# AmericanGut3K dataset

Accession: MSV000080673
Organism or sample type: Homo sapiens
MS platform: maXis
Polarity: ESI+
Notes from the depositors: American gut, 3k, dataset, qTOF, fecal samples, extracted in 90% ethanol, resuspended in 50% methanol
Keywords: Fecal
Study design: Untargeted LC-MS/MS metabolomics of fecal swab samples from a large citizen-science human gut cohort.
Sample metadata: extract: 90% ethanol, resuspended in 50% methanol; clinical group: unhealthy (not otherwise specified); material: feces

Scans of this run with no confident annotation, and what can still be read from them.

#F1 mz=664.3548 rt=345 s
227.180 100% <C17H23+>
587.304 50% <C29H47O12+ (loss of C2H7NO2)>
287.199 23% <C19H27O2+>
588.309 19%
347.219 17% <C21H31O4+>
228.183 14%
664.353 14% <C31H54NO14+ (precursor)>
131.084 11%
159.116 11% <C12H15+>
609.289 11%
129.068 11%
171.117 10% <C13H15+>
583.440 9%
119.084 9% <C9H11+>
133.100 8%
145.100 8% <C11H13+>
143.083 8%
185.133 8% <C14H17+>
157.099 7%
95.085 6% <C7H11+>
348.231 6% <C24H30NO+>
285.220 6% <C20H29O+>
172.124 6%
133.086 6%
607.307 5%
547.278 5%
121.100 5% <C9H13+>
527.285 5% <C27H43O10+>
Annotation: Tentative composition C31H54NO14+. This ion alone may not settle the call. Estimated probability 0.81.

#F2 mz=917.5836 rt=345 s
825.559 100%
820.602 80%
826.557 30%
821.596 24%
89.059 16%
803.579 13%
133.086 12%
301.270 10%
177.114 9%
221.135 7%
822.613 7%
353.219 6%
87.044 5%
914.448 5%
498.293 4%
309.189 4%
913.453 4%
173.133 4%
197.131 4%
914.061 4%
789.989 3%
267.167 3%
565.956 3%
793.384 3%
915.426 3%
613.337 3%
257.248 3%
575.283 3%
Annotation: Small ions: 89.059 C4H9O2+, 87.044 C4H7O2+. Possible markers: 89.059 (polyethylene glycol unit).

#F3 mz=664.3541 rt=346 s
227.179 100% <C17H23+>
587.305 64% <C29H47O12+ (loss of C2H7NO2)>
287.200 28% <C19H27O2+>
664.347 25% <C31H54NO14+ (precursor)>
228.183 20%
588.310 18%
171.117 17% <C13H15+>
145.101 13% <C11H13+>
347.222 12% <C21H31O4+>
185.133 10% <C14H17+>
583.432 9%
159.115 9%
133.102 9%
527.288 9%
157.100 9%
143.084 8%
661.410 8%
133.085 8%
89.060 8% <C4H9O2+>
585.330 7%
95.085 7% <C7H11+>
662.371 6%
285.220 6% <C20H29O+>
467.265 6% <C25H39O8+>
525.300 6%
584.449 6%
161.134 5%
549.269 5% <C29H41O10+>
Annotation: Tentative composition C31H54NO14+. This ion alone may not settle the call. Estimated probability 0.70.

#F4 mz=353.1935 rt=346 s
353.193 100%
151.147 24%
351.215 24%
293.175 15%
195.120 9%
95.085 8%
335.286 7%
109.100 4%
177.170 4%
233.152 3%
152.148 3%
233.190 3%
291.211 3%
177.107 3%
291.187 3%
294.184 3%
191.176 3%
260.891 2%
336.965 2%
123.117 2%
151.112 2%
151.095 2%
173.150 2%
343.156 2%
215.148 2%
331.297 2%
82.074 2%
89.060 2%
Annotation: Composition C17H30NaO6+; not identified further. This scan alone may not settle the call.

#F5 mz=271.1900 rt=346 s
151.148 100% <C11H19+>
95.086 65% <C7H11+>
81.069 49% <C6H9+>
109.100 42% <C8H13+>
83.086 15%
110.103 13%
152.156 10%
191.098 10%
109.084 10%
190.089 8%
211.154 7%
116.986 6%
185.099 5%
98.973 5%
254.052 4%
269.211 4%
209.067 4%
Annotation: Likely formula C15H26O4 ([M+H]+, ion C15H27O4+). Estimated probability 0.90.
Chance of each structure for C15H26O4 [M+H]+: [(Z)-2-acetyloxyundec-5-enyl] acetate, CCCCCC=CCCC(COC(C)=O)OC(C)=O, p=0.08 | CC(=O)OCCC1C(C)(C)CCCC1(C)OC(C)=O, p=0.04 | CCCCCC=CCC(CCOC(C)=O)OC(C)=O (in silico), p=0.03 | not listed, p=0.85

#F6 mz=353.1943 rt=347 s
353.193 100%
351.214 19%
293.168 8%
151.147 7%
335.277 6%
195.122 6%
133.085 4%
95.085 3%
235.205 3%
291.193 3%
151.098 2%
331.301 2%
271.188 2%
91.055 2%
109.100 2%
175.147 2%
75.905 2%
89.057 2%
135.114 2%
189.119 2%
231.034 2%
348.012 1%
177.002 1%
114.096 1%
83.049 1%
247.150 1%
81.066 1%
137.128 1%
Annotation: Composition C17H30NaO6+; not identified further. This scan alone may not settle the call.

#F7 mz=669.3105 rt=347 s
669.309 100% <C31H50NaO14+ (precursor)>
667.334 29%
609.287 21% <C29H46NaO12+ (loss of C2H4O2)>
549.263 16% <C27H42NaO10+>
227.177 11%
610.290 10%
228.185 6%
427.244 6% <C24H36NaO5+>
133.087 6%
287.196 6% <C17H28NaO2+>
622.394 5%
607.307 5% <C30H48NaO11+ (loss of CH2O3)>
359.227 5%
446.292 4%
327.198 4%
157.103 4%
489.243 4% <C25H38NaO8+>
620.425 3%
619.909 3%
147.115 3%
171.116 3% <C13H15+>
89.058 3%
185.026 3%
589.312 3%
547.287 3%
323.205 3% <C15H31O7+>
341.208 3%
163.115 3%
Annotation: Tentative composition C31H50NaO14+. Estimated probability 0.71.

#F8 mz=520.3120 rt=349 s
443.263 100% <C23H39O8+ (loss of C2H7NO2)>
203.179 65% <C15H23+>
383.243 53% <C21H35O6+>
323.220 34% <C19H31O4+>
263.201 30% <C17H27O2+>
444.268 17%
384.247 16%
381.263 14% <C22H37O5+>
133.099 14%
441.284 14% <C24H41O7+ (loss of CH5NO3)>
147.118 13%
204.183 12%
261.224 10%
321.244 10%
468.806 9%
520.316 8% <C25H46NO10+ (precursor)>
95.085 8% <C7H11+>
89.059 6% <C4H9O2+>
518.329 6%
175.147 6% <C13H19+>
121.102 5%
119.085 5% <C9H11+>
107.085 5% <C8H11+>
324.224 4%
442.290 4%
109.100 4% <C8H13+>
221.191 4% <C15H25O+>
161.132 4% <C12H17+>
Annotation: Composition C25H46NO10+; not identified further. This scan alone may not settle the call. Estimated probability 0.92.

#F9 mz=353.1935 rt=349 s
353.195 100% <C17H30NaO6+ (precursor)>
293.172 15% <C15H26NaO4+ (loss of C2H4O2)>
151.146 13%
195.122 12% <C8H19O5+>
89.061 8%
109.099 7%
291.192 6% <C16H28NaO3+ (loss of CH2O3)>
351.225 6%
95.085 4% <C7H11+>
81.068 4%
175.149 4% <C13H19+>
335.286 4%
133.085 4%
119.051 4%
239.213 3%
177.111 3%
331.311 3%
80.061 3%
93.067 3%
157.103 3%
233.188 3% <C14H26NaO+>
251.080 2%
139.024 2% <C3H7O6+>
119.080 2%
141.088 2% <C6H14NaO2+>
253.180 2% <C15H25O3+>
217.150 2%
219.171 2% <C13H24NaO+>
Annotation: Tentative composition C17H30NaO6+. Estimated probability 0.84.

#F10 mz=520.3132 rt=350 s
203.179 100% <C15H23+>
443.264 89% <C23H39O8+ (loss of C2H7NO2)>
383.242 63% <C21H35O6+>
147.117 46% <C11H15+>
323.223 45%
263.199 41% <C17H27O2+>
133.099 35%
204.184 26%
520.319 23%
119.085 22% <C9H11+>
384.246 21%
441.291 20%
444.264 19%
95.085 18% <C7H11+>
321.243 14% <C20H33O3+>
121.099 13%
468.798 13%
109.102 12% <C8H13+>
159.117 12% <C12H15+>
161.129 12%
135.118 11%
79.054 11% <C6H7+>
381.265 11% <C22H37O5+>
261.223 10%
148.119 10%
463.265 9%
107.086 8% <C8H11+>
144.076 8%
Annotation: Composition C25H46NO10+; not identified further. This scan alone may not settle the call. Estimated probability 0.91.

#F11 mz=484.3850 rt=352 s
467.358 100% <C24H51O8+ (loss of NH3)>
484.386 66% <C24H54NO8+ (precursor)>
133.086 49%
327.201 49% <C14H31O8+>
89.059 44% <C4H9O2+>
468.361 25%
177.112 16%
85.098 8%
446.291 8%
141.163 8% <C10H21+>
221.135 7%
328.205 7%
273.241 6%
178.117 5%
239.149 4% <C10H23O6+>
90.063 4%
213.224 3%
469.365 3%
436.293 2%
129.071 2%
151.093 2%
417.224 2%
99.114 2%
134.090 2%
283.173 2%
435.302 2%
274.250 2%
265.149 2%
Annotation: Tentatively CCCCCCCCCCOCCOCCOCCOCCOCCOCCOCCO or a related isomer (C24H50O8, [M+NH4]+). Class: Organooxygen compounds. Estimated probability 0.58.
Chance of each structure for C24H50O8 [M+NH4]+: CCCCCCCCCCOCCOCCOCCOCCOCCOCCOCCO, p=0.58 | CC(C)CCCCCCCOCCOCCOCCOCCOCCOCCOCCO, p=0.06 | not listed, p=0.36

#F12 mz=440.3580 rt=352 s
423.331 100% <C22H47O7+ (loss of NH3)>
283.177 53%
89.059 36% <C4H9O2+>
133.085 31%
440.358 21% <C22H50NO7+ (precursor)>
424.334 13%
177.111 11%
438.260 7%
90.063 5%
284.179 5%
147.116 4%
323.222 3%
203.176 3%
221.135 3%
141.163 3%
379.210 3%
85.098 3%
273.249 3%
107.069 2%
95.083 2%
239.147 2%
177.166 2%
119.090 2%
295.015 2%
178.117 2%
437.256 2%
161.132 2%
425.341 2%
Annotation: Likely formula C22H46O7 ([M+NH4]+, ion C22H50NO7+). This scan alone may not settle the call. Estimated probability 0.92.
Chance of each structure for C22H46O7 [M+NH4]+: CCCCCCCCCCOCCOCCOCCOCCOCCOCCO, p=0.37 | CCCCCCCCC(C)OCCOCCOCCOCCOCCOCCO (in silico), p=0.04 | CCCCCC(CCC)COCCOCCOCCOCCOCCOCCO, p=0.04 | not listed, p=0.55

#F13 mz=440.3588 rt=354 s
423.331 100% <C22H47O7+ (loss of NH3)>
283.175 35% <C12H27O7+>
440.358 29% <C22H50NO7+ (precursor)>
89.059 25% <C4H9O2+>
133.085 21%
424.333 19%
177.111 14%
229.214 7% <C14H29O2+>
221.138 4%
85.099 3%
273.243 3%
379.208 3%
284.183 3%
425.334 2%
141.161 2%
438.258 2%
177.166 2%
203.177 2%
239.147 2%
185.190 2%
265.172 2%
178.114 2%
379.307 2%
87.045 2%
135.112 2%
195.127 1%
134.091 1%
261.224 1%
Annotation: Tentatively CCCCCCCCCCOCCOCCOCCOCCOCCOCCO or a related isomer (C22H46O7, [M+NH4]+). Estimated probability 0.62.
Chance of each structure for C22H46O7 [M+NH4]+: CCCCCCCCCCOCCOCCOCCOCCOCCOCCO, p=0.62 | CC(C)CCCCCCCOCCOCCOCCOCCOCCOCCO, p=0.05 | CCCCCC(CCC)COCCOCCOCCOCCOCCOCCO, p=0.03 | not listed, p=0.30

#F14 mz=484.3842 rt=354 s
467.358 100% <C24H51O8+ (loss of NH3)>
484.382 71% <C24H54NO8+ (precursor)>
133.086 45%
89.059 38% <C4H9O2+>
327.200 37% <C14H31O8+>
468.361 28%
177.109 14%
273.241 11%
141.162 8% <C10H21+>
185.193 7%
328.205 7%
99.116 6% <C7H15+>
221.139 6% <C10H21O5+>
85.102 5% <C6H13+>
435.298 5%
446.278 5%
469.362 5%
229.217 4%
283.170 4%
90.063 4%
329.207 3%
83.085 3%
379.303 3%
95.086 2%
317.265 2%
351.204 2%
423.332 2%
470.368 2%
Annotation: Tentatively CCCCCCCCCCOCCOCCOCCOCCOCCOCCOCCO or a related isomer (C24H50O8, [M+NH4]+). Class: Organooxygen compounds. Estimated probability 0.58.
Chance of each structure for C24H50O8 [M+NH4]+: CCCCCCCCCCOCCOCCOCCOCCOCCOCCOCCO, p=0.58 | CC(C)CCCCCCCOCCOCCOCCOCCOCCOCCOCCO, p=0.06 | not listed, p=0.36

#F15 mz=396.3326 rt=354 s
379.306 100% <C20H43O6+ (loss of NH3)>
239.148 38% <C10H23O6+>
89.059 31% <C4H9O2+>
133.087 16%
380.308 16%
85.100 10% <C6H13+>
177.113 8%
141.164 7% <C10H21+>
396.333 6% <C20H46NO6+ (precursor)>
240.154 5%
273.240 4%
229.211 3%
221.134 3%
230.218 2%
381.313 2%
107.067 2%
355.741 2%
185.196 2%
134.099 1%
291.257 1%
155.104 1%
274.255 1%
335.276 1%
195.127 1%
334.206 1%
379.757 1%
178.044 1%
111.077 1%
Annotation: Tentatively 2-[2-[2-[2-(2-decoxyethoxy)ethoxy]ethoxy]ethoxy]ethanol, CCCCCCCCCCOCCOCCOCCOCCOCCO or a related isomer (C20H42O6, [M+NH4]+). This scan alone may not settle the call. Estimated probability 0.52.
Chance of each structure for C20H42O6 [M+NH4]+: 2-[2-[2-[2-(2-decoxyethoxy)ethoxy]ethoxy]ethoxy]ethanol, CCCCCCCCCCOCCOCCOCCOCCOCCO, p=0.52 | CCCCC(C)CCCCOCCOCCOCCOCCOCCO, p=0.06 | CCCCCC(CCC)COCCOCCOCCOCCOCCO, p=0.04 | not listed, p=0.38

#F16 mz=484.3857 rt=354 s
467.358 100% <C24H51O8+ (loss of NH3)>
484.385 69% <C24H54NO8+ (precursor)>
89.059 27% <C4H9O2+>
133.086 24%
468.363 20%
327.202 19% <C14H31O8+>
177.112 15%
229.217 8% <C14H29O2+>
85.101 8% <C6H13+>
273.245 7%
446.286 7%
435.300 6%
221.135 5%
265.164 3%
276.160 3%
423.329 3%
83.085 2%
185.190 2%
384.240 2%
117.091 2%
134.089 2%
443.806 2%
469.366 2%
309.192 2%
178.114 1%
274.253 1%
199.125 1%
328.210 1%
Annotation: Tentatively CCCCCCCCCCOCCOCCOCCOCCOCCOCCOCCO or a related isomer (C24H50O8, [M+NH4]+). Class: Organooxygen compounds. Estimated probability 0.57.
Chance of each structure for C24H50O8 [M+NH4]+: CCCCCCCCCCOCCOCCOCCOCCOCCOCCOCCO, p=0.57 | CC(C)CCCCCCCOCCOCCOCCOCCOCCOCCOCCO, p=0.06 | not listed, p=0.37

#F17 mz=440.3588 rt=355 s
423.332 100% <C22H47O7+ (loss of NH3)>
89.059 32% <C4H9O2+>
133.086 27%
283.172 27%
440.361 25% <C22H50NO7+ (precursor)>
424.331 17%
379.208 16%
177.164 15% <C13H21+>
177.112 14%
425.338 7%
134.087 6%
85.099 5%
229.217 5% <C14H29O2+>
149.133 5% <C11H17+>
121.101 5% <C9H13+>
107.084 4%
284.177 4%
185.191 4%
319.193 4%
221.141 4%
141.162 4%
203.183 3%
178.167 3%
273.245 3%
135.115 3%
380.218 3%
99.116 3%
159.115 2%
Annotation: Tentatively CCCCCCCCCCOCCOCCOCCOCCOCCOCCO or a related isomer (C22H46O7, [M+NH4]+). Class: Organooxygen compounds. Estimated probability 0.61.
Chance of each structure for C22H46O7 [M+NH4]+: CCCCCCCCCCOCCOCCOCCOCCOCCOCCO, p=0.61 | CC(C)CCCCCCCOCCOCCOCCOCCOCCOCCO, p=0.05 | CCCCCC(CCC)COCCOCCOCCOCCOCCOCCO, p=0.03 | not listed, p=0.31

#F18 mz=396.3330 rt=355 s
379.306 100% <C20H43O6+ (loss of NH3)>
89.059 34% <C4H9O2+>
133.084 29%
239.151 16%
380.315 9%
85.101 8% <C6H13+>
177.112 7%
396.328 7% <C20H46NO6+ (precursor)>
213.180 5%
273.261 3%
185.191 3%
381.311 3%
229.218 3%
151.097 3%
195.122 3%
273.241 2%
239.117 2%
300.970 2%
335.272 2%
229.192 2%
240.151 2%
358.246 2%
99.115 2%
135.098 2%
135.115 2%
221.142 2%
97.102 1%
335.315 1%
Annotation: Likely formula C20H42O6 ([M+NH4]+, ion C20H46NO6+). Class: Organooxygen compounds. This scan alone may not settle the call. Estimated probability 0.86.
Chance of each structure for C20H42O6 [M+NH4]+: 2-[2-[2-[2-(2-decoxyethoxy)ethoxy]ethoxy]ethoxy]ethanol, CCCCCCCCCCOCCOCCOCCOCCOCCO, p=0.36 | CCCCCCC(C)CCOCCOCCOCCOCCOCCO, p=0.06 | CCC(C)CCCCCCOCCOCCOCCOCCOCCO, p=0.05 | CC(C)CCCC(C)CCOCCOCCOCCOCCOCCO, p=0.04 | not listed, p=0.49

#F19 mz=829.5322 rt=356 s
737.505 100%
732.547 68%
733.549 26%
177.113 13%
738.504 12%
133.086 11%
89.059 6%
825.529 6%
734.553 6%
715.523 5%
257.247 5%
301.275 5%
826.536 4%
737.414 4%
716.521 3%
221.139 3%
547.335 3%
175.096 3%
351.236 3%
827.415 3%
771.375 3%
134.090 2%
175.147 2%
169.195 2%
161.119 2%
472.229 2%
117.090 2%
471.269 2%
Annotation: Small ions: 89.059 C4H9O2+.
